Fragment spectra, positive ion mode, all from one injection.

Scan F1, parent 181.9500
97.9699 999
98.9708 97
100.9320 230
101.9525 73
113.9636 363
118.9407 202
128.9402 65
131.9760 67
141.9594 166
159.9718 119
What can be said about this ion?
Likely inorganic or metal-containing ion. Estimated probability 0.80. It comes off at 1000 s.

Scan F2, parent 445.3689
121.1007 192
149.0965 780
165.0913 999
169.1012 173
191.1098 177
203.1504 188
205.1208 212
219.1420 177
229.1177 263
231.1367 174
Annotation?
Ion formula probably C29H49O3+. It comes off at 732 s.

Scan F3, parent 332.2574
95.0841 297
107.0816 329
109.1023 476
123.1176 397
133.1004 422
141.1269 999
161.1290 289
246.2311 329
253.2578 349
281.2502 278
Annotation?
Low-mass fragments fit 123.1176 C9H15+, 109.1023 C8H13+, 107.0816 C3H11N2O2+. It comes off at 742 s.

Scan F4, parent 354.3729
56.8946 25
123.0564 27
130.1234 42 C7H16NO+
158.1538 70 C9H20NO+
172.1655 36
284.2955 437 C18H38NO+ loss of C5H10
285.2987 87
285.3564 32
295.3376 28 C21H43+ loss of C2H5NO
354.3718 999 C23H48NO+ (precursor)
What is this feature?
[M+H]+ of C23H47NO; probably amylamine-C18:0, CCCCCCCCCCCCCCCCCC(=O)NCCCCC or a near isomer. Estimated probability 0.74. It comes off at 831 s.

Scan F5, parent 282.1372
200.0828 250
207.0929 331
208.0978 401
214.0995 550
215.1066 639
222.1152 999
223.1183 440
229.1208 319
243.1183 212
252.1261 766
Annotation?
Losses from the precursor: CH2O to 252.1261, C2H4O2 to 222.1152. It comes off at 693 s.

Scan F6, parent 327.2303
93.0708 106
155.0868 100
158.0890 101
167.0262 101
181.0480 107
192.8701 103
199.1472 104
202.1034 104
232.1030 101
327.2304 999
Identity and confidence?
Ion formula probably C20H32NaO2+. This scan alone may not settle the call. It comes off at 714 s.

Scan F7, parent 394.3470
134.0965 153 C9H12N+
135.0996 25
170.0922 13
237.0190 11
252.1738 10 C18H22N+
322.2527 103 C23H32N+ loss of C5H12
322.3012 11
323.2570 55
324.2621 14
394.3469 999 C28H44N+ (precursor)
Which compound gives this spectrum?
Ion C28H44N+, likely [M+H]+ of C28H43N; structure open. This scan alone may not settle the call. Estimated probability 0.90. It comes off at 846 s.
Chance of each structure for C28H43N [M+H]+: DODPA, CC(C)(C)CC(C)(C)c1ccc(Nc2ccc(C(C)(C)CC(C)(C)C)cc2)cc1: 30%; CCC(C)CC(C)(C)c1ccc(Nc2ccc(C(C)(C)CC(C)(C)C)cc2)cc1: 4%; other: 66%

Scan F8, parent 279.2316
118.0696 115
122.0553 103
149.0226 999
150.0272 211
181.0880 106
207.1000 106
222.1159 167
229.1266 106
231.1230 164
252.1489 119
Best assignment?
Ion formula probably C18H31O2+. This scan alone may not settle the call. Much of the strong signal is not assigned to this ion. It comes off at 705 s.

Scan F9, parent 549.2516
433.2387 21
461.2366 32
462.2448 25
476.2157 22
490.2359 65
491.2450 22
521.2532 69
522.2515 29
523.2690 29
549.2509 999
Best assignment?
Losses from the precursor: CO to 521.2532. It comes off at 706 s.

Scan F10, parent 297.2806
93.0711 345 C7H9+
95.0854 489 C7H11+
97.0662 456
107.0861 703 C8H11+
109.1021 373 C8H13+
121.1020 590 C9H13+
135.1172 999 C10H15+
149.1329 769 C11H17+
163.1485 321 C12H19+
247.2419 430 C18H31+ loss of CH6O2
What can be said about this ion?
Ion C19H37O2+, likely [M+H]+ of C19H36O2; structure open. Likely class: Fatty Acyls. Estimated probability 0.81. It comes off at 719 s.

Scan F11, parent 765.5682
245.1537 101 C16H21O2+
309.2568 246 C23H33+
337.2535 266 C24H33O+
355.2630 816 C24H35O2+
356.2661 268
357.2796 999 C24H37O2+
358.2832 272
373.2756 237 C24H37O3+
729.5490 303 C48H73O5+ loss of 2 H2O
730.5488 151
Identity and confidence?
Ion formula probably C48H77O7+. Estimated probability 0.51. It comes off at 765 s.
Chance of each structure for C48H76O7 [M+H]+: CC(CCC(=O)OC1CCC2(C)C(CCC3C2CC(O)C2(C)C(C(C)CCC(=O)O)CCC32)C1)C1CCC2C3CCC4CC(O)CCC4(C)C3CC(=O)C12C: 28%; other: 72%

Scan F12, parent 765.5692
215.1793 158 C16H23+
309.2570 171 C23H33+
337.2525 250 C24H33O+
355.2631 743 C24H35O2+
356.2683 276
357.2788 999 C24H37O2+
358.2814 249
373.2752 222 C24H37O3+
729.5440 240 C48H73O5+ loss of 2 H2O
730.5498 128
Identity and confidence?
Ion formula probably C48H77O7+. Estimated probability 0.51. It comes off at 767 s.
Chance of each structure for C48H76O7 [M+H]+: CC(CCC(=O)OC1CCC2(C)C(CCC3C2CC(O)C2(C)C(C(C)CCC(=O)O)CCC32)C1)C1CCC2C3CCC4CC(O)CCC4(C)C3CC(=O)C12C: 28%; other: 72%

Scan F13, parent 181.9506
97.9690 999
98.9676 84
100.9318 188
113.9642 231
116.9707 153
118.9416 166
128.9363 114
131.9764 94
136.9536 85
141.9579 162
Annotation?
Likely inorganic or metal-containing ion. Estimated probability 0.80. It comes off at 993 s.

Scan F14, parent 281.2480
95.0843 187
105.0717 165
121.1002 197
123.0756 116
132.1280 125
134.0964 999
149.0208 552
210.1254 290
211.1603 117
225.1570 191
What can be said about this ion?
Ion formula probably C18H33O2+. This spectrum alone may not be enough to confirm it. Much of the strong signal is not assigned to this ion. It comes off at 737 s.

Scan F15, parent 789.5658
357.2772 40 C22H38NaO2+
358.2822 34
397.2721 96
398.2770 22
415.2802 113 C24H40NaO4+
415.3539 20 C26H48NaO2+
416.2935 21
433.2980 18 C26H41O5+
787.5640 23
789.5676 999
What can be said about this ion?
Ion formula probably C48H78NaO7+. Another ion of the same compound would help confirm this. Estimated probability 0.81. It comes off at 796 s.

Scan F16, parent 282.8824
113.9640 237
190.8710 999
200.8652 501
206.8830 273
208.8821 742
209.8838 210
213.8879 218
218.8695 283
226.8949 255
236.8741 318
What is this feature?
Likely inorganic or metal-containing ion. Estimated probability 0.80. It comes off at 988 s.

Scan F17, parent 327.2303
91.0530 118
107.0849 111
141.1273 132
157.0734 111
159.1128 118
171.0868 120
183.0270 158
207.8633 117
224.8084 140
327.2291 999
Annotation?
Ion formula probably C20H32NaO2+. This scan alone may not settle the call. Much of the strong signal is not assigned to this ion. It comes off at 748 s.

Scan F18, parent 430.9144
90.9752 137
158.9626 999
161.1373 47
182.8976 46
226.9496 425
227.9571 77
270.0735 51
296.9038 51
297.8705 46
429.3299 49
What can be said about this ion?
Likely inorganic or metal-containing ion. This scan alone may not settle the call. Estimated probability 0.72. It comes off at 971 s.

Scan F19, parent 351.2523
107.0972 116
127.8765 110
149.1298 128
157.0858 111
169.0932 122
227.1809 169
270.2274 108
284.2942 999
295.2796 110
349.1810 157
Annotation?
No annotation. It comes off at 831 s.

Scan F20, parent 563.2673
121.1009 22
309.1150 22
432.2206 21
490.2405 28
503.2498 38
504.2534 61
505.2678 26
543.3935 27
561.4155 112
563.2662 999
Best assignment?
Low-mass fragments fit 121.1009 C9H13+. It comes off at 694 s.

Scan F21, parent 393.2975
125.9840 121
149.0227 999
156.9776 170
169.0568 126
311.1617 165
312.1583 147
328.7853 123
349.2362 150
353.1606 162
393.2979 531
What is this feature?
Ion formula probably C22H42NaO4+. This scan alone may not settle the call. Much of the strong signal is not assigned to this ion. It comes off at 804 s.

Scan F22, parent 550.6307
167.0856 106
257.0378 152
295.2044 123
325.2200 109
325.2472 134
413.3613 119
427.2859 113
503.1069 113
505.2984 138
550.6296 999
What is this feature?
Ion formula probably C38H80N+. It comes off at 803 s.

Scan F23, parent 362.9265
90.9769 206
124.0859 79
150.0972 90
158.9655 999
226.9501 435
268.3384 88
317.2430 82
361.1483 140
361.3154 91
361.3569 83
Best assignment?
Unknown. It comes off at 970 s.

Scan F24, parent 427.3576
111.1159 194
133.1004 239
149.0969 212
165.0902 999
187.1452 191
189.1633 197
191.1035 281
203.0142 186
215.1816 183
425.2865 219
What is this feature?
Ion formula probably C29H47O2+. It comes off at 727 s.

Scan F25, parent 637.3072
147.1173 102 C11H15+
327.2302 360 C15H36O5P+
335.2563 159
337.0239 329 C11H15O8P2+
393.0861 372 C15H23O8P2+
525.1786 449 C25H35O8P2+
526.1853 138
581.2441 999 C29H43O8P2+ loss of C4H8
582.2477 387
637.3016 344 C33H51O8P2+ (precursor)
Which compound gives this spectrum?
Ion formula probably C33H51O8P2+. Estimated probability 0.58. It comes off at 737 s.
Chance of each structure for C33H50O8P2 [M+H]+: CC(C)(C)c1ccc(OP2(=O)OCC3(CO2)COP(=O)(Oc2ccc(C(C)(C)C)cc2C(C)(C)C)OC3)c(C(C)(C)C)c1: 47%; other: 53%

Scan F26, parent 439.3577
119.0851 161 C9H11+
135.1167 197 C10H15+
147.1153 250
149.1315 281
161.1297 176
189.1645 214 C14H21+
191.1774 470
201.1627 175
203.1794 999 C15H23+
205.1945 289 C15H25+
What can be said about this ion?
Composition C30H47O2+; not identified further. This scan alone may not settle the call. Estimated probability 0.96. It comes off at 695 s.

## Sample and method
The study covers: Homo sapiens, Rattus norvegicus
Acquired on: maXis
Preparation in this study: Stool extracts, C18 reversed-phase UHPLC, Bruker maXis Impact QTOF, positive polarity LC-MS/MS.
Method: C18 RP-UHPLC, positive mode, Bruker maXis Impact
Material: stool
Dataset: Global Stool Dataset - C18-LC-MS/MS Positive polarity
